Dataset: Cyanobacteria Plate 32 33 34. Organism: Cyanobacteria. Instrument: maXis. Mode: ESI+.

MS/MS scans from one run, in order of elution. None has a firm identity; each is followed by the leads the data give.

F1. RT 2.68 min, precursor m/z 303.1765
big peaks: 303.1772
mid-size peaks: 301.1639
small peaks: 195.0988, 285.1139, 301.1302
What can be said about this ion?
Ion formula probably C11H23N6O4+. This scan alone may not settle the call.

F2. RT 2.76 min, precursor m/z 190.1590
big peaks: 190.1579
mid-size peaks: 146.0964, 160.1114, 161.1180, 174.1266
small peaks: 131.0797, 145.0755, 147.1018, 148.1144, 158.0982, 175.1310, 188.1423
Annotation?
Ion formula probably C13H20N+. This spectrum alone may not be enough to confirm it.

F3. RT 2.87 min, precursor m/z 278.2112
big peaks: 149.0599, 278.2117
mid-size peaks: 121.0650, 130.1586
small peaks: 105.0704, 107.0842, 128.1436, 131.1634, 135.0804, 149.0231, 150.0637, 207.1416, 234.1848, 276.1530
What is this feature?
Likely formula C17H27NO2 ([M+H]+, ion C17H28NO2+). Estimated probability 0.88.
Fragment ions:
- m/z 278.2117 C17H28NO2+ (precursor)
- m/z 149.0599 C9H9O2+
- m/z 130.1586 C8H20N+
- m/z 121.0650 C8H9O+
- m/z 105.0704 C8H9+

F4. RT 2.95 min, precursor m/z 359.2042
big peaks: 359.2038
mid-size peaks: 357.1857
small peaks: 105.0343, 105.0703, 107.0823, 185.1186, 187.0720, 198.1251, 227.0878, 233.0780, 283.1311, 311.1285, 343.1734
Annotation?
Ion formula probably C14H27N6O5+. This scan alone may not settle the call. Estimated probability 0.87.
Candidates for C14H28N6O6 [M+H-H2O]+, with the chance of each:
- COCN(CO)c1nc(N(COC)COC)nc(N(COC)COC)n1, p=30%
- not listed, p=70%
Fragment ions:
- m/z 359.2038 C14H27N6O5+ (precursor)
- m/z 343.1734 C13H23N6O5+ (CH4 lost)
- m/z 233.0780 C11H11N3O3+•
- m/z 227.0878 C7H11N6O3+
- m/z 107.0823 C3H11N2O2+
- m/z 105.0703 C8H9+
- m/z 105.0343 C7H5O+

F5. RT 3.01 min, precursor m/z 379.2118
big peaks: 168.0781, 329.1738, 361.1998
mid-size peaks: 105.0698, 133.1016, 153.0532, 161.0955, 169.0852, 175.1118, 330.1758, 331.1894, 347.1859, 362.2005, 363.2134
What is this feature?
Likely formula C21H30O6 ([M+H]+, ion C21H31O6+). Estimated probability 0.72.
Fragment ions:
- m/z 361.1998 C21H29O5+ (H2O lost)
- m/z 347.1859 C20H27O5+ (CH4O lost)
- m/z 331.1894 C20H27O4+ (CH4O2 lost)
- m/z 329.1738 C20H25O4+ (CH6O2 lost)
- m/z 175.1118 C12H15O+
- m/z 169.0852 C9H13O3+
- m/z 168.0781 C9H12O3+•
- m/z 161.0955 C11H13O+
- m/z 133.1016 C10H13+
- m/z 105.0698 C8H9+

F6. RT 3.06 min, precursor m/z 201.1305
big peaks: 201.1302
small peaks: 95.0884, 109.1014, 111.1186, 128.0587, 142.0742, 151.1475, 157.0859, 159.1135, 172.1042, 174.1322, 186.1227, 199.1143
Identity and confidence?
Ion formula probably C11H21OS+. This scan alone may not settle the call.

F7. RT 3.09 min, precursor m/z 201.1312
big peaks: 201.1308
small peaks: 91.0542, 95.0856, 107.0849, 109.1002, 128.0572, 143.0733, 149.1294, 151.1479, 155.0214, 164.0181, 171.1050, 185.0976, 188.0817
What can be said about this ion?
Ion formula probably C11H21OS+. Estimated probability 0.55.
Fragment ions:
- m/z 201.1308 C11H21OS+ (precursor)
- m/z 151.1479 C11H19+ (H2OS lost)
- m/z 109.1002 C8H13+ (C3H8OS lost)
- m/z 107.0849 C8H11+ (C3H10OS lost)
- m/z 95.0856 C7H11+
- m/z 91.0542 C7H7+

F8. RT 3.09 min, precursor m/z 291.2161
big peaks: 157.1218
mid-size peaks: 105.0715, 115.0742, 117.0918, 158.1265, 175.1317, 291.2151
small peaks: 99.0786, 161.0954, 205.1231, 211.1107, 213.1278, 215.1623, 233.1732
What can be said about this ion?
Likely formula C15H30O5 ([M+H]+, ion C15H31O5+). This scan alone may not settle the call. Estimated probability 0.75.
Candidates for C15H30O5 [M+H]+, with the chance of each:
- 2-[2-(2-ethoxyethoxy)ethoxy]ethyl heptanoate, CCCCCCC(=O)OCCOCCOCCOCC, p=10%
- C=CCOCC(C)OCC(C)OCC(C)OCC(C)O, p=3%
- not listed, p=87%
Fragment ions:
- m/z 291.2151 C15H31O5+ (precursor)
- m/z 233.1732 C12H25O4+ (C3H6O lost)
- m/z 175.1317 C9H19O3+
- m/z 157.1218 C9H17O2+
- m/z 117.0918 C6H13O2+
- m/z 115.0742 C6H11O2+

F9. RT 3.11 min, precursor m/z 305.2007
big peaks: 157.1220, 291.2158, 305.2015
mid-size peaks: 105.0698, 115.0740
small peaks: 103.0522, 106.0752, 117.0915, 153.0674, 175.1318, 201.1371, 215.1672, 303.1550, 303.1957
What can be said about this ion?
Ion formula C21H25N2+; adduct and structure open. This scan alone may not settle the call.

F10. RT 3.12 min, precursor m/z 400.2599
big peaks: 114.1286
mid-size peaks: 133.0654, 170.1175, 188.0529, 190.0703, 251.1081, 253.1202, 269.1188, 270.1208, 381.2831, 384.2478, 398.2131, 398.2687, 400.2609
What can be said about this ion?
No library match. No confident formula. By mass alone: 114.1286 C7H16N+.

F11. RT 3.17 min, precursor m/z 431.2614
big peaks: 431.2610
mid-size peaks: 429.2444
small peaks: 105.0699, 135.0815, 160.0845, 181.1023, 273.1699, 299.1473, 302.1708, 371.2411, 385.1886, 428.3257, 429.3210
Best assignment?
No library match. Tentative formulas, best first: C20H40NaO8+ 0.24. Neutral losses: C2H4O2 to 371.2411. By mass alone: 105.0699 C8H9+.

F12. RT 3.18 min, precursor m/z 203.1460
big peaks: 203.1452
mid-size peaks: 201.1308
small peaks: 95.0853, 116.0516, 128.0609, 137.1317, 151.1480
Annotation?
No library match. Tentative formulas, best first: C11H23OS+ 0.43.

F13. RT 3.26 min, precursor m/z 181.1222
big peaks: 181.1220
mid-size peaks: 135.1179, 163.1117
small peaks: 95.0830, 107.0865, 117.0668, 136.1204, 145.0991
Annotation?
Likely formula C11H16O2 ([M+H]+, ion C11H17O2+).

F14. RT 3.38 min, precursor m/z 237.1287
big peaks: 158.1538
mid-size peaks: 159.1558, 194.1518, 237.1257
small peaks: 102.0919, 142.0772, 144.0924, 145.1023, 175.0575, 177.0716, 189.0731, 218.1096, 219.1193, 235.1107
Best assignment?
Ion formula probably C12H22NaOS+. Another ion of the same compound would help confirm this. Much of the strong signal is not assigned to this ion.

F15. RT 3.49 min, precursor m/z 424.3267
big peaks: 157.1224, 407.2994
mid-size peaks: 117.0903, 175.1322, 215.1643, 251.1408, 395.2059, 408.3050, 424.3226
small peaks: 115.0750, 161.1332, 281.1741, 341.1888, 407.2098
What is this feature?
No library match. Tentative formulas, best first: C21H46NO7+ 0.90. If right, neutral C21H42O7, [M+NH4]+. Assuming C21H46NO7+: fragments: 407.2994 C21H43O7+, 215.1643 C12H23O3+, 175.1322 C9H19O3+, 161.1332 C12H17+, 157.1224 C9H17O2+, 117.0903 C6H13O2+, 115.0750 C6H11O2+. Neutral losses: NH3 to 407.2994.

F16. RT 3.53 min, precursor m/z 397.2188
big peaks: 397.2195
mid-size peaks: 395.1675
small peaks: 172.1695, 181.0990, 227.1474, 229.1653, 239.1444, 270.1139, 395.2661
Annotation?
Ion formula C19H34NaO7+; adduct and structure open. Another ion of the same compound would help confirm this.

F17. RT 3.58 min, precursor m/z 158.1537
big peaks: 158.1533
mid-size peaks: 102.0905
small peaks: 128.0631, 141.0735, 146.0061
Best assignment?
Likely formula C9H19NO ([M+H]+, ion C9H20NO+).

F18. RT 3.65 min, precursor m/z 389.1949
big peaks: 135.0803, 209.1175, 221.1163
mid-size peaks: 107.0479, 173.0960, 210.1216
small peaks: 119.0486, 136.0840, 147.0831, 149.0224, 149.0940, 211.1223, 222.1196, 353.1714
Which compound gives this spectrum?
Ion formula probably C20H30NaO6+. This scan alone may not settle the call. Estimated probability 0.62.
Fragment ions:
- m/z 221.1163 C13H17O3+
- m/z 209.1175 C12H17O3+
- m/z 173.0960 C12H13O+
- m/z 149.0940 C8H14NaO+
- m/z 149.0224 C8H5O3+
- m/z 119.0486 C8H7O+

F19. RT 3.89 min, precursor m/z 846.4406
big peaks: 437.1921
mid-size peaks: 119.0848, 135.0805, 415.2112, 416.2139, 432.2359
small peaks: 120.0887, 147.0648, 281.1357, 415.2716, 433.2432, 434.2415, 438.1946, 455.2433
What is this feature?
Ion formula probably C48H64NO12+. Another ion of the same compound would help confirm this. Estimated probability 0.76.
Fragment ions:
- m/z 437.1921 C33H25O+
- m/z 433.2432 C21H37O9+
- m/z 432.2359 C24H34NO6+
- m/z 416.2139 C16H34NO11+
- m/z 415.2112 C24H31O6+
- m/z 147.0648 C6H11O4+
- m/z 119.0848 C9H11+

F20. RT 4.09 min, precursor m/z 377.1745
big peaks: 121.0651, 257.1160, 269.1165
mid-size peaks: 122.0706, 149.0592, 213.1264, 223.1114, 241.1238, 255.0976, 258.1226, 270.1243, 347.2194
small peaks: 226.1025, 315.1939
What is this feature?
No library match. No confident formula. By mass alone: 121.0651 C8H9O+.

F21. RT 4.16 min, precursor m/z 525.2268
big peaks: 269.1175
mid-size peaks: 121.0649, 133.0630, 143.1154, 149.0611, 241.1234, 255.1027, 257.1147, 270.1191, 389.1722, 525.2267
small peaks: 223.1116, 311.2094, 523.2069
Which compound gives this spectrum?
Ion formula probably C33H33O6+. Estimated probability 0.71.
Candidates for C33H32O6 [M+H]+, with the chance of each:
- Cc1cc(Cc2cc(C)c(O)c(C=O)c2)c(O)c(Cc2cc(C)cc(Cc3cc(C)c(O)c(C=O)c3)c2O)c1, p=10%
- not listed, p=90%
Fragment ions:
- m/z 525.2267 C33H33O6+ (precursor)
- m/z 389.1722 C25H25O4+
- m/z 269.1175 C17H17O3+
- m/z 255.1027 C16H15O3+
- m/z 241.1234 C16H17O2+
- m/z 223.1116 C16H15O+
- m/z 121.0649 C8H9O+

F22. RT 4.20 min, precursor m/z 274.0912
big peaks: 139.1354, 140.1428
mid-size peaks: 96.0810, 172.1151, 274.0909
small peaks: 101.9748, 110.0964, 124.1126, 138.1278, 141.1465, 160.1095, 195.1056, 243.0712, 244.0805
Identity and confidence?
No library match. No confident formula. By mass alone: 110.0964 C7H12N+, 96.0810 C6H10N+.

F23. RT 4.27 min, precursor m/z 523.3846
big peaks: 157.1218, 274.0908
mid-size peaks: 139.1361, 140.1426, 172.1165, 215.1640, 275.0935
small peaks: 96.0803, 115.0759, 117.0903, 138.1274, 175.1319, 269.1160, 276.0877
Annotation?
Ion formula C27H55O9+; adduct and structure open. Another ion of the same compound would help confirm this. Much of the strong signal is not assigned to this ion.

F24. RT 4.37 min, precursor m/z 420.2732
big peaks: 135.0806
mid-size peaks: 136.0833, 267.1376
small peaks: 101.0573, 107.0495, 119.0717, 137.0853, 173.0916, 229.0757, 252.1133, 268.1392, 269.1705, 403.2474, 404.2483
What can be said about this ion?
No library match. No confident formula. By mass alone: 107.0495 C7H7O+.

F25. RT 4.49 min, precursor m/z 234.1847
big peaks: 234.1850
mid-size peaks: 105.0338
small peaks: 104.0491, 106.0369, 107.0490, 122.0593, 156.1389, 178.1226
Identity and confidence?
[M+H]+ of C15H23NO; best candidate, uncertain: N,N-dibutylbenzamide, CCCCN(CCCC)C(=O)c1ccccc1. Likely class: Benzene and substituted derivatives. Estimated probability 0.51.
Candidates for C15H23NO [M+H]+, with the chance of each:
- N,N-dibutylbenzamide, CCCCN(CCCC)C(=O)c1ccccc1, p=51%
- not listed, p=49%
Fragment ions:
- m/z 234.1850 C15H24NO+ (precursor)
- m/z 178.1226 C11H16NO+ (C4H8 lost)
- m/z 156.1389 C9H18NO+ (C6H6 lost)
- m/z 122.0593 C7H8NO+
- m/z 107.0490 C7H7O+
- m/z 105.0338 C7H5O+
- m/z 104.0491 C7H6N+

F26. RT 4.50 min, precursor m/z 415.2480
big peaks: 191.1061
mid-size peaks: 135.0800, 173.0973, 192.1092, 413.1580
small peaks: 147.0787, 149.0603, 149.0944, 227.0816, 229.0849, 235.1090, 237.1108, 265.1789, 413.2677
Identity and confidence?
Likely formula C25H34O5 ([M+H]+, ion C25H35O5+). Likely class: Benzene and substituted derivatives. Estimated probability 0.80.
Candidates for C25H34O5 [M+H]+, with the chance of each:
- CCCCOCC(O)COc1ccc(C(C)(C)c2ccc(OCC3CO3)cc2)cc1, p=48%
- not listed, p=52%
Fragment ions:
- m/z 265.1789 C16H25O3+
- m/z 237.1108 C13H17O4+
- m/z 229.0849 C14H13O3+
- m/z 191.1061 C12H15O2+
- m/z 149.0603 C9H9O2+

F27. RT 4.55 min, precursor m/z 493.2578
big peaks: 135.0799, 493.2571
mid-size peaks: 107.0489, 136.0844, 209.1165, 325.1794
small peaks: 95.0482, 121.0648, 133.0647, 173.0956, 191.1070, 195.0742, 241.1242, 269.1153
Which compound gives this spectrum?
Likely formula C30H36O6 ([M+H]+, ion C30H37O6+). Likely class: Benzene and substituted derivatives. Estimated probability 0.88.
Candidates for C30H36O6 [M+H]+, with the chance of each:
- C=C(C)c1ccc(OCC(O)COc2ccc(C(C)(C)c3ccc(OCC(O)CO)cc3)cc2)cc1 (in silico), p=18%
- not listed, p=82%
Fragment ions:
- m/z 493.2571 C30H37O6+ (precursor)
- m/z 325.1794 C21H25O3+
- m/z 269.1153 C17H17O3+
- m/z 209.1165 C12H17O3+
- m/z 191.1070 C12H15O2+
- m/z 173.0956 C12H13O+
- m/z 133.0647 C9H9O+
- m/z 121.0648 C8H9O+
- m/z 107.0489 C7H7O+
- m/z 95.0482 C6H7O+

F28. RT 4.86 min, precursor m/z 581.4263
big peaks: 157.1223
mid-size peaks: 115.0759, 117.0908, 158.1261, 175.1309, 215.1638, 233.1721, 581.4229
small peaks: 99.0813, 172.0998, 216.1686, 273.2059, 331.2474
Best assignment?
Likely formula C30H60O10 ([M+H]+, ion C30H61O10+). Likely class: Organooxygen compounds. Estimated probability 0.85.
Candidates, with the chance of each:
- C=CCOCC(C)OCC(C)OCC(C)OCC(C)OCC(C)OCC(C)OCC(C)OCC(C)OCC(C)O as [M+H]+ (in silico), p=13%
- C=CCOC(C)COC(C)COC(C)COC(C)COC(C)COC(C)COC(C)COC(C)COC(C)CO as [M+H]+ (in silico), p=4%
- PPG (10), CC(O)COC(C)COC(C)COC(C)COC(C)COC(C)COC(C)COC(C)COC(C)COC(C)CO as [M+H-H2O]+, p=3%
- not listed, p=80%
Fragment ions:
- m/z 581.4229 C30H61O10+ (precursor)
- m/z 331.2474 C18H35O5+
- m/z 273.2059 C15H29O4+
- m/z 215.1638 C12H23O3+
- m/z 157.1223 C9H17O2+
- m/z 117.0908 C6H13O2+
- m/z 115.0759 C6H11O2+
- m/z 99.0813 C6H11O+

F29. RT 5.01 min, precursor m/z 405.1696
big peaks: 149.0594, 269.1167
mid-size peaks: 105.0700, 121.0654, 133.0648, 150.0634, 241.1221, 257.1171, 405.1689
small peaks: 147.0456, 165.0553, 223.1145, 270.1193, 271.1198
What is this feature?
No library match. No confident formula. By mass alone: 121.0654 C8H9O+, 105.0700 C8H9+.
